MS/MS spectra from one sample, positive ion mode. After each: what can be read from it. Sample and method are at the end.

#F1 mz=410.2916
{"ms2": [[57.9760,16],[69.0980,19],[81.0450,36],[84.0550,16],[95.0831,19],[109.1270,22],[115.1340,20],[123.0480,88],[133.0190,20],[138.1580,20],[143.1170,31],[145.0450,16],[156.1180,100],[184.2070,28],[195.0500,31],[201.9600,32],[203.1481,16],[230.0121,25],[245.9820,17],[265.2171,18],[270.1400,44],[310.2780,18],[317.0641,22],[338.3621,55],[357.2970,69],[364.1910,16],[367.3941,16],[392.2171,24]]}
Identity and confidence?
No annotation. Observed at 12.1 min.

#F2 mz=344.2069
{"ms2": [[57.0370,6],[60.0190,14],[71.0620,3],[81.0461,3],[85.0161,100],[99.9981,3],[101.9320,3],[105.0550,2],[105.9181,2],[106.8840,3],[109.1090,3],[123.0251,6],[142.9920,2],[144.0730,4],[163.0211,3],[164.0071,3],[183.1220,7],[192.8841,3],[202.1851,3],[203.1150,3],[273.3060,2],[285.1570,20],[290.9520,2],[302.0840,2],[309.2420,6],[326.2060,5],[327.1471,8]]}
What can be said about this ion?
Tentative formulas, best first: C17H30NO6+ (31% of fragment height). Observed at 12.1 min.

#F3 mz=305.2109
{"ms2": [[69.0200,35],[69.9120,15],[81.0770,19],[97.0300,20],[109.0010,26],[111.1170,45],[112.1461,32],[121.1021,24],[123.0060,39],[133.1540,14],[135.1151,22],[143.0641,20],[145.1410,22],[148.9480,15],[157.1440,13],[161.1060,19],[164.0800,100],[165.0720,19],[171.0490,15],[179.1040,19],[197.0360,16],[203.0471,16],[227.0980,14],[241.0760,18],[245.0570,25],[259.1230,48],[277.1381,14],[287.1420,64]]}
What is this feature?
Unassigned. Observed at 12.0 min.

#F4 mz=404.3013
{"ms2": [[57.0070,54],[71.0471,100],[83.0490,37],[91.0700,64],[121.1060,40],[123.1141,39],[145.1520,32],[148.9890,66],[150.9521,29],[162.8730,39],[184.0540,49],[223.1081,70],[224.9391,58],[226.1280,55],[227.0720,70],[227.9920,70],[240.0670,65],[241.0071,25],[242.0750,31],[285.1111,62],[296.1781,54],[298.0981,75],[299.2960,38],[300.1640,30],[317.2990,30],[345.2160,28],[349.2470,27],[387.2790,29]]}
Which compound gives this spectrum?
Best ion formula, uncertain: C21H42NO6+. Another ion of the same compound would help confirm this. Much of the strong signal is not assigned to this ion. Observed at 12.2 min.

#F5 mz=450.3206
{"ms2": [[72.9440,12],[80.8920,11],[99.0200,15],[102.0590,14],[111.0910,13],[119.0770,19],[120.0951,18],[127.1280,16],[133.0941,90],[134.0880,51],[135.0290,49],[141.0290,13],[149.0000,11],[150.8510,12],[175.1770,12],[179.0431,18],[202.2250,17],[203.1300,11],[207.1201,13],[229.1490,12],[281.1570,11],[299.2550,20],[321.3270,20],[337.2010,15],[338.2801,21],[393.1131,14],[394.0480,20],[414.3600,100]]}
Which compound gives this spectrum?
Unknown. Observed at 12.1 min.

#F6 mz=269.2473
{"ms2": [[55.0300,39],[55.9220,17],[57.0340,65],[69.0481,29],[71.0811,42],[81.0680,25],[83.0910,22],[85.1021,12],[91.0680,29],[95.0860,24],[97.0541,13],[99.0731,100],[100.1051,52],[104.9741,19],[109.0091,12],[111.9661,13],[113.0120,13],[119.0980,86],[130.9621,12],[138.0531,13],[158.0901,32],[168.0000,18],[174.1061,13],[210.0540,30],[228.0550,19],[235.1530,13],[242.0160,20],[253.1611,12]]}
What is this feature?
Best ion formula, uncertain: C17H33O2+. Much of the strong signal is not assigned to this ion. Observed at 12.3 min.

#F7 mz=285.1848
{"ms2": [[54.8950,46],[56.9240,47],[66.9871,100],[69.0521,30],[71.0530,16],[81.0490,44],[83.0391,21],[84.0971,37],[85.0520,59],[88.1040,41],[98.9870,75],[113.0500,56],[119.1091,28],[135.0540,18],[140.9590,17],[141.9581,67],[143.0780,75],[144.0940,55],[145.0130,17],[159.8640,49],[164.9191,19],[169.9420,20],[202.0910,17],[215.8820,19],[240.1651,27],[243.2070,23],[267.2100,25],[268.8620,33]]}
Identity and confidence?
No confident match or formula. Observed at 12.2 min.

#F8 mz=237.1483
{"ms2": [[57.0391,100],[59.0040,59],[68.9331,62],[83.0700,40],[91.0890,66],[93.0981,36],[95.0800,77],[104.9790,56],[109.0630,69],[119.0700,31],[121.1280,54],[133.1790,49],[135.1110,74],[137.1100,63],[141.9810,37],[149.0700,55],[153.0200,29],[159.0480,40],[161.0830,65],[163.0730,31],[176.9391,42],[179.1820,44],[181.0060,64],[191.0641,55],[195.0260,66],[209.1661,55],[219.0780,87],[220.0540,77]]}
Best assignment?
Neutral losses: C6H10O4 to 91.0890. Observed at 12.1 min.

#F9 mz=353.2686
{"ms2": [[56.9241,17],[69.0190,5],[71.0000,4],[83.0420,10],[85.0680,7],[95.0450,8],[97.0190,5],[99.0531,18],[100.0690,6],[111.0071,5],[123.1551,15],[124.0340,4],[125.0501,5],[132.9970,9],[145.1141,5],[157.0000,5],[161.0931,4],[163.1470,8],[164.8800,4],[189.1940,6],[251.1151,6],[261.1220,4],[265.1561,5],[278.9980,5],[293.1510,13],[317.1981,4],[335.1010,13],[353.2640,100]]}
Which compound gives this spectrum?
No confident match or formula. Observed at 12.3 min.

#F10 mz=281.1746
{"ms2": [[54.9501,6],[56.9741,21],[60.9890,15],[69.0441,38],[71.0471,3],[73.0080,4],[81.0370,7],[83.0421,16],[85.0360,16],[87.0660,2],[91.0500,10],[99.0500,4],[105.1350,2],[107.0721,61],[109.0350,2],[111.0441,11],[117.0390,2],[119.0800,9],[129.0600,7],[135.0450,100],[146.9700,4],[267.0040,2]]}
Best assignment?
Unknown. Observed at 12.0 min.

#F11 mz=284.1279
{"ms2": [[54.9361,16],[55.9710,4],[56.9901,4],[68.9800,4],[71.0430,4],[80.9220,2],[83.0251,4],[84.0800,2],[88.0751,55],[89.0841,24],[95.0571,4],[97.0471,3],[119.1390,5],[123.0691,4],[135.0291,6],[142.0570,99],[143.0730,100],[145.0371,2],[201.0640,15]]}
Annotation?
Best ion formula, uncertain: C17H18NO3+. (p = 0.67). Observed at 12.0 min.
Peak assignments: 143.0730 C10H9N+• | 88.0751 C4H10NO+

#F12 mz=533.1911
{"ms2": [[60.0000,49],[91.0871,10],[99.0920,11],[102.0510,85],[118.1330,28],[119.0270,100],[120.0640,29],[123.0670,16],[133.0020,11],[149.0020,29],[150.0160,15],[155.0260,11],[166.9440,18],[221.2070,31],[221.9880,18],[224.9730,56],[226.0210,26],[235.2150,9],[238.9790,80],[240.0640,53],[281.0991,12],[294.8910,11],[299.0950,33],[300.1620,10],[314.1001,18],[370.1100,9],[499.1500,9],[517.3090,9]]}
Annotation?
No confident match or formula. Observed at 12.1 min.

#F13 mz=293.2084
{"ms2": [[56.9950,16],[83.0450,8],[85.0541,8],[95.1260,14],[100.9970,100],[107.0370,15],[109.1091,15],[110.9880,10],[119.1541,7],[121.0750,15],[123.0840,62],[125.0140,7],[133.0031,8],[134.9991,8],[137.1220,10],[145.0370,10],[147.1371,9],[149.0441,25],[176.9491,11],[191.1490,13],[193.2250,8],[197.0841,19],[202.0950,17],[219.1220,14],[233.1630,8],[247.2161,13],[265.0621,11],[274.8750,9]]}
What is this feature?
Best ion formula, uncertain: C16H30NaO3+. Another ion of the same compound would help confirm this. Much of the strong signal is not assigned to this ion. Observed at 12.1 min.

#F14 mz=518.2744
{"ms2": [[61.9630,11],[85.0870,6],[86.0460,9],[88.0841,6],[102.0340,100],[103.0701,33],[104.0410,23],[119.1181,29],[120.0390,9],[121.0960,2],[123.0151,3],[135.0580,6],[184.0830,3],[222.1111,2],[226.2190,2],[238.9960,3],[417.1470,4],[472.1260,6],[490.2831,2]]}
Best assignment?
Not annotated. Observed at 12.2 min.

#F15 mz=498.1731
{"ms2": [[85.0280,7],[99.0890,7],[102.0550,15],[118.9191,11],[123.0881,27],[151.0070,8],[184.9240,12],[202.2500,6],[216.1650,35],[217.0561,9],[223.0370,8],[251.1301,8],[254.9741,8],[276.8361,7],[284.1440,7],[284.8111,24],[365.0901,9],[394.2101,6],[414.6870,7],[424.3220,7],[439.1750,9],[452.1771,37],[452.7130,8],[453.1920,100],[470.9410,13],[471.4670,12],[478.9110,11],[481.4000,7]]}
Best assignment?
No confident match or formula. Observed at 12.1 min.

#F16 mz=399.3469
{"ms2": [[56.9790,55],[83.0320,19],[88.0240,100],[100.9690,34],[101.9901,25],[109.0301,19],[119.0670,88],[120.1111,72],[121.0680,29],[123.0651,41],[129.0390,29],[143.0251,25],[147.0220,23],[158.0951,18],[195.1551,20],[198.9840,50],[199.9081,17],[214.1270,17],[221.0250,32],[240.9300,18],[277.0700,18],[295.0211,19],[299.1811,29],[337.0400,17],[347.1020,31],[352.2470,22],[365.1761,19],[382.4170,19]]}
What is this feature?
Best ion formula, uncertain: C24H47O4+. This scan alone may not settle the call. Much of the strong signal is not assigned to this ion. Observed at 12.3 min.

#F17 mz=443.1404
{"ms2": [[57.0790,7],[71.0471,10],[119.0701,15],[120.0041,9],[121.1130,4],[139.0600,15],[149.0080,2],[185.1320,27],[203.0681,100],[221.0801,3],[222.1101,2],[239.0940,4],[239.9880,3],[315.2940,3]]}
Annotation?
Tentative formulas, best first: C17H23N4O10+ (78% of fragment height). Observed at 12.2 min.

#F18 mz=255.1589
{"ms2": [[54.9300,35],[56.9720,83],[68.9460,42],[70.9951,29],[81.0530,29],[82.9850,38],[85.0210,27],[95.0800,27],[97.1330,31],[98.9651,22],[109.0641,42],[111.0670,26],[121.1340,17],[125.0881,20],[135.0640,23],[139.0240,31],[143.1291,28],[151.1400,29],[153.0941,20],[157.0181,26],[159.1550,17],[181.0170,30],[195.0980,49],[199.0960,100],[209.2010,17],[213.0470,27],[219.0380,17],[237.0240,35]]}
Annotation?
Best ion formula, uncertain: C14H23O4+. Much of the strong signal is not assigned to this ion. Observed at 12.2 min.

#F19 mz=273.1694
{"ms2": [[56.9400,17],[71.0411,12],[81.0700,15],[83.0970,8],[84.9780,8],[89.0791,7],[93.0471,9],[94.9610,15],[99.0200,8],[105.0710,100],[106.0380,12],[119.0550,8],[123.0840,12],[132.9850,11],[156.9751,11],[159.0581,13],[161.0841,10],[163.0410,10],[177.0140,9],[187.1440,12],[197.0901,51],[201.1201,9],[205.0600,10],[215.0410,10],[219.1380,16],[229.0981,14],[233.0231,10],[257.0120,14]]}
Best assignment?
Neutral losses: 3 H2O to 219.1380. Observed at 12.0 min.

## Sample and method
Organism or sample type: Homo sapiens
Instrument: Orbitrap Eclipse
Material: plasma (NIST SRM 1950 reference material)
Method: MS/MS in quadrupole linear ion trap
Project: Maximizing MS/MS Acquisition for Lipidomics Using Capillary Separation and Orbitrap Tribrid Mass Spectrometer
Tags: lipidomics, nanoLC, tribrid instrument
